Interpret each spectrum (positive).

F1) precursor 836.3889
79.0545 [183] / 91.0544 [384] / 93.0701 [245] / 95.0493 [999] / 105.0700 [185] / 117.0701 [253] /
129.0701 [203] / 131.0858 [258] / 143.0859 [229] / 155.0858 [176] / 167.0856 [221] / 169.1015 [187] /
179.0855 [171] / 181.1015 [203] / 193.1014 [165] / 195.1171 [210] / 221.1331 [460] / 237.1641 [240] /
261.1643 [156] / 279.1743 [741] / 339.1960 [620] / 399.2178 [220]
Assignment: Low-mass fragments fit 169.1015 C13H13+, 155.0858 C12H11+, 143.0859 C11H11+, 131.0858 C10H11+, 129.0701 C10H9+, 117.0701 C9H9+, 105.0700 C8H9+, 93.0701 C7H9+, 91.0544 C7H7+, 79.0545 C6H7+. Possible markers: 91.0544 (benzyl or tropylium). Observed at 3.5 min.

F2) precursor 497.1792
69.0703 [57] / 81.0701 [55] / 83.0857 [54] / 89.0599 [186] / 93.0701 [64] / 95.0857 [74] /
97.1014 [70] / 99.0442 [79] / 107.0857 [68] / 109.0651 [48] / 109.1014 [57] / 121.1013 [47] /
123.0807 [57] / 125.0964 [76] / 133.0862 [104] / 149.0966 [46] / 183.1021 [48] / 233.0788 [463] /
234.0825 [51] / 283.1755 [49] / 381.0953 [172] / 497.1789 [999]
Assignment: Likely formula C25H30O9 ([M+Na]+, ion C25H30NaO9+). A better scan would help confirm this. Confidence 0.80. Observed at 3.5 min.
Annotated peaks: 69.0703 C5H9+; 81.0701 C6H9+; 83.0857 C6H11+; 89.0599 C4H9O2+; 93.0701 C7H9+; 95.0857 C7H11+; 97.1014 C7H13+; 99.0442 C5H7O2+; 107.0857 C8H11+; 109.0651 C7H9O+; 109.1014 C8H13+; 133.0862 C6H13O3+; 149.0966 C10H13O+; 183.1021 C10H15O3+; 233.0788 C11H14NaO4+; 381.0953 C19H18NaO7+; 497.1789 C25H30NaO9+ precursor

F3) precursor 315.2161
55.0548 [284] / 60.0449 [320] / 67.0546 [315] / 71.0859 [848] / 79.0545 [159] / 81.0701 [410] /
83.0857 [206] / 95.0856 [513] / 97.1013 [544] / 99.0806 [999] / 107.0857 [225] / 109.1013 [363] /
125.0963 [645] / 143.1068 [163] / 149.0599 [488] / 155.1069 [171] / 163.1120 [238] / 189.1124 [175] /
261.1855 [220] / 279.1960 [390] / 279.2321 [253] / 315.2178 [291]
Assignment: Likely formula C17H30O5 ([M+H]+, ion C17H31O5+). Confidence 0.81. Observed at 3.5 min.
Annotated peaks: 55.0548 C4H7+; 67.0546 C5H7+; 71.0859 C5H11+; 79.0545 C6H7+; 81.0701 C6H9+; 83.0857 C6H11+; 95.0856 C7H11+; 97.1013 C7H13+; 99.0806 C6H11O+; 107.0857 C8H11+; 109.1013 C8H13+; 143.1068 C8H15O2+; 149.0599 C9H9O2+; 155.1069 C9H15O2+; 163.1120 C11H15O+; 189.1124 C9H17O4+; 261.1855 C17H25O2+; 279.1960 C17H27O3+; 315.2178 C17H31O5+ precursor

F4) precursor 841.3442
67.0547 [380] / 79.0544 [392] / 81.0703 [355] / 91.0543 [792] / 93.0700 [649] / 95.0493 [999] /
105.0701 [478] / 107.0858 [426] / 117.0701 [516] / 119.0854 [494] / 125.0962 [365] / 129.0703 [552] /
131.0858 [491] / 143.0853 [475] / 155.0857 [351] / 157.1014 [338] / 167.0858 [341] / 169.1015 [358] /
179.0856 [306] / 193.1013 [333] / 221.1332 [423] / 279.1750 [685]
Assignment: Low-mass fragments fit 169.1015 C13H13+, 157.1014 C12H13+, 155.0857 C12H11+, 143.0853 C11H11+, 131.0858 C10H11+, 129.0703 C10H9+, 119.0854 C9H11+, 117.0701 C9H9+, 107.0858 C8H11+, 105.0701 C8H9+, 93.0700 C7H9+, 91.0543 C7H7+, 81.0703 C6H9+, 79.0544 C6H7+, 67.0547 C5H7+. Possible markers: 91.0543 (benzyl or tropylium). Observed at 3.6 min.

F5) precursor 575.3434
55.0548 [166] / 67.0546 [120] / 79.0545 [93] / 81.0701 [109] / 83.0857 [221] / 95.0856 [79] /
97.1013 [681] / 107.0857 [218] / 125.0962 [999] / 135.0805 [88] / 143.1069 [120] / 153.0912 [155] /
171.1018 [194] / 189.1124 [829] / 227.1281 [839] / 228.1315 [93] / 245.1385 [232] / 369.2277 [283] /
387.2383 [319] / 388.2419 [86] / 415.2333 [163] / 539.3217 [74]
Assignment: Ion formula probably C29H51O11+. Observed at 3.6 min.
Annotated peaks: 55.0548 C4H7+; 67.0546 C5H7+; 79.0545 C6H7+; 81.0701 C6H9+; 83.0857 C6H11+; 95.0856 C7H11+; 97.1013 C7H13+; 107.0857 C8H11+; 143.1069 C8H15O2+; 153.0912 C9H13O2+; 171.1018 C9H15O3+; 189.1124 C9H17O4+; 227.1281 C12H19O4+; 245.1385 C12H21O5+; 369.2277 C20H33O6+; 387.2383 C20H35O7+; 415.2333 C21H35O8+; 539.3217 C29H47O9+

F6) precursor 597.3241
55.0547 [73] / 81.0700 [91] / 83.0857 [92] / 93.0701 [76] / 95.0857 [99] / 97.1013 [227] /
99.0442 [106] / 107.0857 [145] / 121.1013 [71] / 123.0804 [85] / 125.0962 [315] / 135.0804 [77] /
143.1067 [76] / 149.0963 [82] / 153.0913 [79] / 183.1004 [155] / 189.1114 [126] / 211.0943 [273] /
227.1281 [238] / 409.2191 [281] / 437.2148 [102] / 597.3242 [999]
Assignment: Ion formula probably C29H50NaO11+. Observed at 3.6 min.
Annotated peaks: 55.0547 C4H7+; 81.0700 C6H9+; 83.0857 C6H11+; 93.0701 C7H9+; 95.0857 C7H11+; 97.1013 C7H13+; 99.0442 C5H7O2+; 107.0857 C8H11+; 143.1067 C8H15O2+; 149.0963 C10H13O+; 153.0913 C9H13O2+; 183.1004 C8H16NaO3+; 189.1114 C9H17O4+; 211.0943 C9H16NaO4+; 227.1281 C12H19O4+; 409.2191 C20H34NaO7+; 437.2148 C21H34NaO8+; 597.3242 C29H50NaO11+ precursor

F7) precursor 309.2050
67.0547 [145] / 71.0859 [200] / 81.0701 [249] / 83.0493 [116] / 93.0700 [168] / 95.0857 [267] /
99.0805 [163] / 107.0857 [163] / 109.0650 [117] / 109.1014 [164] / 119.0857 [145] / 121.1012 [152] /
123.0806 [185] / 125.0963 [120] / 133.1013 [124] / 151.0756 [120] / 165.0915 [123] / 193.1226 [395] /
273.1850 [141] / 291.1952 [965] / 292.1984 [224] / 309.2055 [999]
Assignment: A weak lead: FA 18:4;O2, C18H28O4, [M+H]+. Confidence 0.58. Observed at 3.6 min.
Annotated peaks: 67.0547 C5H7+; 71.0859 C5H11+; 81.0701 C6H9+; 83.0493 C5H7O+; 93.0700 C7H9+; 95.0857 C7H11+; 99.0805 C6H11O+; 107.0857 C8H11+; 109.0650 C7H9O+; 109.1014 C8H13+; 119.0857 C9H11+; 133.1013 C10H13+; 151.0756 C9H11O2+; 165.0915 C10H13O2+; 193.1226 C12H17O2+; 273.1850 C18H25O2+; 291.1952 C18H27O3+; 309.2055 C18H29O4+ precursor

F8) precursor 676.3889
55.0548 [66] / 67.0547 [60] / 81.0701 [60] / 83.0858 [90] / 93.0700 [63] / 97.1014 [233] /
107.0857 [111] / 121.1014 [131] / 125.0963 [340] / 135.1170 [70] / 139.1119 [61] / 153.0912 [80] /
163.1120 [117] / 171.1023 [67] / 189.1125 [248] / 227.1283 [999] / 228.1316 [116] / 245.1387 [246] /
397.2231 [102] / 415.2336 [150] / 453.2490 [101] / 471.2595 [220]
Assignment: Low-mass fragments fit 135.1170 C10H15+, 107.0857 C8H11+, 97.1014 C7H13+, 93.0700 C7H9+, 83.0858 C6H11+, 81.0701 C6H9+, 67.0547 C5H7+, 55.0548 C4H7+. Formula candidates: C33H58NO13+ 0.15. Observed at 3.6 min.

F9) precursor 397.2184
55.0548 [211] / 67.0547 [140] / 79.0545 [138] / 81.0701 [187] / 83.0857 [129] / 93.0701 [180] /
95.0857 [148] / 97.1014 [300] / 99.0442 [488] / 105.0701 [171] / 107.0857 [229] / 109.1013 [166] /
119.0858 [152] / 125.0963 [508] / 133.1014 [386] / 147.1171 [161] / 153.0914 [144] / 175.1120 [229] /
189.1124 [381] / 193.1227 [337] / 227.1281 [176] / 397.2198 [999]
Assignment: Ion formula probably C19H34NaO7+. This ion alone may not settle the call. Confidence 0.63. Observed at 3.6 min.
Annotated peaks: 55.0548 C4H7+; 67.0547 C5H7+; 79.0545 C6H7+; 81.0701 C6H9+; 83.0857 C6H11+; 93.0701 C7H9+; 95.0857 C7H11+; 97.1014 C7H13+; 99.0442 C5H7O2+; 105.0701 C8H9+; 107.0857 C8H11+; 109.1013 C8H13+; 119.0858 C9H11+; 133.1014 C10H13+; 147.1171 C11H15+; 153.0914 C9H13O2+; 175.1120 C12H15O+; 189.1124 C9H17O4+; 193.1227 C12H17O2+; 227.1281 C12H19O4+; 397.2198 C19H34NaO7+ precursor

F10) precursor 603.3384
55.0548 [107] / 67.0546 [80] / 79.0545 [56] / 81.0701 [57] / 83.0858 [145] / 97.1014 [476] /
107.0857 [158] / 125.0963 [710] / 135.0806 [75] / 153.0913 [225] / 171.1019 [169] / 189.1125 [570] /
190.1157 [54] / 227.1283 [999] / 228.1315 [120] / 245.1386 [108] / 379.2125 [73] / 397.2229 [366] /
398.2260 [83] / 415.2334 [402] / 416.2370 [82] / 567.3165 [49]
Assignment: Ion formula probably C30H51O12+. Observed at 3.6 min.
Annotated peaks: 55.0548 C4H7+; 67.0546 C5H7+; 79.0545 C6H7+; 81.0701 C6H9+; 83.0858 C6H11+; 97.1014 C7H13+; 107.0857 C8H11+; 153.0913 C9H13O2+; 171.1019 C9H15O3+; 189.1125 C9H17O4+; 227.1283 C12H19O4+; 245.1386 C12H21O5+; 379.2125 C21H31O6+; 397.2229 C21H33O7+; 415.2334 C21H35O8+; 567.3165 C30H47O10+

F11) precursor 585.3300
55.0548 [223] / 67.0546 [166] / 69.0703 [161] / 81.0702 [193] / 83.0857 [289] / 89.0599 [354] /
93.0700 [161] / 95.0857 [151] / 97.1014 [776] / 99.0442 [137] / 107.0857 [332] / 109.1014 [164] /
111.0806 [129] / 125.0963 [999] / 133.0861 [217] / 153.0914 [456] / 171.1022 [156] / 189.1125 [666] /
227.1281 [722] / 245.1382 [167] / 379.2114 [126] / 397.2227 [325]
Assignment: Ion formula probably C30H49O11+. Observed at 3.6 min.
Annotated peaks: 55.0548 C4H7+; 67.0546 C5H7+; 69.0703 C5H9+; 81.0702 C6H9+; 83.0857 C6H11+; 89.0599 C4H9O2+; 93.0700 C7H9+; 95.0857 C7H11+; 97.1014 C7H13+; 99.0442 C5H7O2+; 107.0857 C8H11+; 109.1014 C8H13+; 111.0806 C7H11O+; 133.0861 C6H13O3+; 153.0914 C9H13O2+; 171.1022 C9H15O3+; 189.1125 C9H17O4+; 227.1281 C12H19O4+; 245.1382 C12H21O5+; 379.2114 C21H31O6+; 397.2227 C21H33O7+

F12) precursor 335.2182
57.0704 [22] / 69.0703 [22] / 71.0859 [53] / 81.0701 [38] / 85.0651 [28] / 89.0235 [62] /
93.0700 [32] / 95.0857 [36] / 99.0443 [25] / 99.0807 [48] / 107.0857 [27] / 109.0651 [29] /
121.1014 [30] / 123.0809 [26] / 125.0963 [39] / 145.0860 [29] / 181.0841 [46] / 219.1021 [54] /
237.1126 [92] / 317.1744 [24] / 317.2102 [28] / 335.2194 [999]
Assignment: Likely formula C18H32O4 ([M+Na]+, ion C18H32NaO4+). Confidence 0.96. Observed at 3.6 min.
Annotated peaks: 57.0704 C4H9+; 69.0703 C5H9+; 71.0859 C5H11+; 81.0701 C6H9+; 85.0651 C5H9O+; 89.0235 C3H5O3+; 93.0700 C7H9+; 95.0857 C7H11+; 99.0443 C5H7O2+; 99.0807 C6H11O+; 107.0857 C8H11+; 109.0651 C7H9O+; 145.0860 C7H13O3+; 181.0841 C8H14NaO3+; 317.2102 C18H30NaO3+; 335.2194 C18H32NaO4+ precursor

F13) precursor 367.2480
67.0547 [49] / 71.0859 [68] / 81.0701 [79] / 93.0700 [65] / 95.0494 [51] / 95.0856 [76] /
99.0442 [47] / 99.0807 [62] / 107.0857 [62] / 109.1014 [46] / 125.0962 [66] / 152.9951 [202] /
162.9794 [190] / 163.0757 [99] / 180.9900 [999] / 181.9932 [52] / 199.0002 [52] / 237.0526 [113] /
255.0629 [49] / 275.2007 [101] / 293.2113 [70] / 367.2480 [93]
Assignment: Ion formula probably C21H35O5+. A better scan would help confirm this. Much of the strong signal is not assigned to this ion. Observed at 3.6 min.

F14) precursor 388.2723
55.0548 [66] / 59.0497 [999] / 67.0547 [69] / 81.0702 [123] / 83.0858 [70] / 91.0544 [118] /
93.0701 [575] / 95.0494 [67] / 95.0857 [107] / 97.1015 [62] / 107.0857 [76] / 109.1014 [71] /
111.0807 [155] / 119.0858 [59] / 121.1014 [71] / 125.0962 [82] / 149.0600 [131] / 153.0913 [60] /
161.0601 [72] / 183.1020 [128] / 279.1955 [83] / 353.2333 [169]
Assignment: Likely formula C20H34O6 ([M+NH4]+, ion C20H38NO6+). Confidence 0.88. Observed at 3.6 min.
Annotated peaks: 55.0548 C4H7+; 59.0497 C3H7O+; 67.0547 C5H7+; 81.0702 C6H9+; 83.0858 C6H11+; 91.0544 C7H7+; 93.0701 C7H9+; 95.0494 C6H7O+; 95.0857 C7H11+; 97.1015 C7H13+; 107.0857 C8H11+; 109.1014 C8H13+; 111.0807 C7H11O+; 119.0858 C9H11+; 149.0600 C9H9O2+; 153.0913 C9H13O2+; 161.0601 C10H9O2+; 183.1020 C10H15O3+; 279.1955 C17H27O3+; 353.2333 C20H33O5+

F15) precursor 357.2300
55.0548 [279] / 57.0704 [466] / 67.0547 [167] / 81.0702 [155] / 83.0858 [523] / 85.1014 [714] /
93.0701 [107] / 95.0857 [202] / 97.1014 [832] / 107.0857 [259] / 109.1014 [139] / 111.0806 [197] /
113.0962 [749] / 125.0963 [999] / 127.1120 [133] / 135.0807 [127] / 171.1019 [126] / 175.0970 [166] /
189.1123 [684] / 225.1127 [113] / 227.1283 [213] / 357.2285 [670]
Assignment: Low-mass fragments fit 109.1014 C8H13+, 107.0857 C8H11+, 97.1014 C7H13+, 95.0857 C7H11+, 93.0701 C7H9+, 85.1014 C6H13+, 83.0858 C6H11+, 81.0702 C6H9+, 67.0547 C5H7+, 57.0704 C4H9+, 55.0548 C4H7+. Formula candidates: C19H33O6+ 0.28. Observed at 3.6 min.

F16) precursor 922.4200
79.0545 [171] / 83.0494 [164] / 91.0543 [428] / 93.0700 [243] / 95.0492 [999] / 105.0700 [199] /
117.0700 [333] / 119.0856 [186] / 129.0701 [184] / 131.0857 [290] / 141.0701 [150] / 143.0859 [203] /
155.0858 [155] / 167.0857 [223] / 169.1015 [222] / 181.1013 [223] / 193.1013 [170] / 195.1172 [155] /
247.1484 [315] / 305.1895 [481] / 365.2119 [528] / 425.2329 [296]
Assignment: Low-mass fragments fit 169.1015 C13H13+, 155.0858 C12H11+, 143.0859 C11H11+, 141.0701 C11H9+, 131.0857 C10H11+, 129.0701 C10H9+, 119.0856 C9H11+, 117.0700 C9H9+, 105.0700 C8H9+, 93.0700 C7H9+, 91.0543 C7H7+, 79.0545 C6H7+. Possible markers: 91.0543 (benzyl or tropylium). Observed at 3.6 min.

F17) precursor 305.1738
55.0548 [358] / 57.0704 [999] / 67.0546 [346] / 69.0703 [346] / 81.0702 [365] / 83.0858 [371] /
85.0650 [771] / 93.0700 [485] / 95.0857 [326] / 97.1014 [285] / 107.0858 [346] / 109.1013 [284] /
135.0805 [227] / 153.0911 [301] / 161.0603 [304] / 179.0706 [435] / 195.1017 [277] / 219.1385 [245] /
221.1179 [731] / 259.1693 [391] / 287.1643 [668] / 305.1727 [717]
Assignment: Ion formula probably C16H26NaO4+. This ion alone may not settle the call. Confidence 0.78. Observed at 3.6 min.
Annotated peaks: 55.0548 C4H7+; 57.0704 C4H9+; 67.0546 C5H7+; 69.0703 C5H9+; 81.0702 C6H9+; 83.0858 C6H11+; 85.0650 C5H9O+; 93.0700 C7H9+; 95.0857 C7H11+; 97.1014 C7H13+; 107.0858 C8H11+; 109.1013 C8H13+; 153.0911 C9H13O2+; 161.0603 C10H9O2+; 179.0706 C10H11O3+; 195.1017 C11H15O3+; 219.1385 C14H19O2+; 221.1179 C13H17O3+; 287.1643 C16H24NaO3+; 305.1727 C16H26NaO4+ precursor

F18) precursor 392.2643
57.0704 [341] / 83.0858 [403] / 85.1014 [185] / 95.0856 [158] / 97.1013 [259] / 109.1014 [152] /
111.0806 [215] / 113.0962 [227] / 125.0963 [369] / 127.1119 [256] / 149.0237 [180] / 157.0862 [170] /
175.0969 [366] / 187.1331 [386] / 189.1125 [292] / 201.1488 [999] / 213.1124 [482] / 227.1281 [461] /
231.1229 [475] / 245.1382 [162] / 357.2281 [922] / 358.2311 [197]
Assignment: Ion formula probably C19H38NO7+. Observed at 3.6 min.
Annotated peaks: 57.0704 C4H9+; 83.0858 C6H11+; 85.1014 C6H13+; 95.0856 C7H11+; 97.1013 C7H13+; 109.1014 C8H13+; 111.0806 C7H11O+; 113.0962 C7H13O+; 127.1119 C8H15O+; 149.0237 C8H5O3+; 157.0862 C8H13O3+; 175.0969 C8H15O4+; 187.1331 C10H19O3+; 189.1125 C9H17O4+; 201.1488 C11H21O3+; 213.1124 C11H17O4+; 231.1229 C11H19O5+; 245.1382 C12H21O5+; 357.2281 C19H33O6+

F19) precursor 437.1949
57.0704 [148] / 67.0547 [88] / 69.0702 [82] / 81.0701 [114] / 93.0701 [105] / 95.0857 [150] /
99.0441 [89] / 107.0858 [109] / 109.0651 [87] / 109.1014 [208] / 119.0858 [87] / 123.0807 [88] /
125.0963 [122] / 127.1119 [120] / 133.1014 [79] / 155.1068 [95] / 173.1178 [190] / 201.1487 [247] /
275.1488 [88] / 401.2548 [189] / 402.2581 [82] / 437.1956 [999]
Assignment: Likely formula C21H34O7 ([M+K]+, ion C21H34KO7+). A better scan would help confirm this. Confidence 0.75. Observed at 3.6 min.
Annotated peaks: 57.0704 C4H9+; 67.0547 C5H7+; 69.0702 C5H9+; 81.0701 C6H9+; 93.0701 C7H9+; 95.0857 C7H11+; 99.0441 C5H7O2+; 107.0858 C8H11+; 109.0651 C7H9O+; 109.1014 C8H13+; 119.0858 C9H11+; 127.1119 C8H15O+; 133.1014 C10H13+; 155.1068 C9H15O2+; 173.1178 C9H17O3+; 201.1487 C11H21O3+; 275.1488 C13H23O6+; 437.1956 C21H34KO7+ precursor

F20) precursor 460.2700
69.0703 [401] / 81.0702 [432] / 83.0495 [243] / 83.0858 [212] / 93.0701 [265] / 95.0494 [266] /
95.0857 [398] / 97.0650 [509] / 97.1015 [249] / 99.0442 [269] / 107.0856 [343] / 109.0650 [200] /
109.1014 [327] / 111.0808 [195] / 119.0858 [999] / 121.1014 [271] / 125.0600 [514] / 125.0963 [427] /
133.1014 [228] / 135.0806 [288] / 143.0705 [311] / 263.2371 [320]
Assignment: Low-mass fragments fit 133.1014 C10H13+, 119.0858 C9H11+, 109.1014 C8H13+, 107.0856 C8H11+, 97.1015 C7H13+, 95.0857 C7H11+, 93.0701 C7H9+, 83.0858 C6H11+, 81.0702 C6H9+, 69.0703 C5H9+. Formula candidates: C26H38NO6+ 0.49. Observed at 3.6 min.

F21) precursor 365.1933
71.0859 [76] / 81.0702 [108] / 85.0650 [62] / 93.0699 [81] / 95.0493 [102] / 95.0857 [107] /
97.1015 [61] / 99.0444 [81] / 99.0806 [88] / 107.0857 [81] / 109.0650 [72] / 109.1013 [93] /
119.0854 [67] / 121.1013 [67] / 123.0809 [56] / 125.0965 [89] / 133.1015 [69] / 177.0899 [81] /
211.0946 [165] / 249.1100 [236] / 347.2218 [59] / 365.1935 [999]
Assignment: Ion formula probably C20H29O6+. May be an in-source fragment. Confidence 0.64. Observed at 3.7 min.
Annotated peaks: 71.0859 C5H11+; 81.0702 C6H9+; 85.0650 C5H9O+; 93.0699 C7H9+; 95.0493 C6H7O+; 95.0857 C7H11+; 97.1015 C7H13+; 99.0444 C5H7O2+; 99.0806 C6H11O+; 107.0857 C8H11+; 109.0650 C7H9O+; 109.1013 C8H13+; 119.0854 C9H11+; 133.1015 C10H13+; 365.1935 C20H29O6+ precursor

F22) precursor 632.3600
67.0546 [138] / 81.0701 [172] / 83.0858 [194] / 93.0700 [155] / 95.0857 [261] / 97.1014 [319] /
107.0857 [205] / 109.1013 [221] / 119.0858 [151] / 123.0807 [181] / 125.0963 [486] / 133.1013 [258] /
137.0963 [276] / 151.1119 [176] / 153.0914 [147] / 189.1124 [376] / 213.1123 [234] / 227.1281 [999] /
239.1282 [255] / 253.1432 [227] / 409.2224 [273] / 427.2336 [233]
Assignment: Low-mass fragments fit 133.1013 C10H13+, 119.0858 C9H11+, 109.1013 C8H13+, 107.0857 C8H11+, 97.1014 C7H13+, 95.0857 C7H11+, 93.0700 C7H9+, 83.0858 C6H11+, 81.0701 C6H9+, 67.0546 C5H7+. Formula candidates: C38H50NO7+ 0.11. Observed at 3.7 min.

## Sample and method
Sample origin: Homo sapiens
Acquired on: Q Exactive
Sample metadata: material: arm skin swab; method: C18 reverse phase, positive ESI, Q Exactive; extract: ethanol-water (9:1); time: day 2
MassIVE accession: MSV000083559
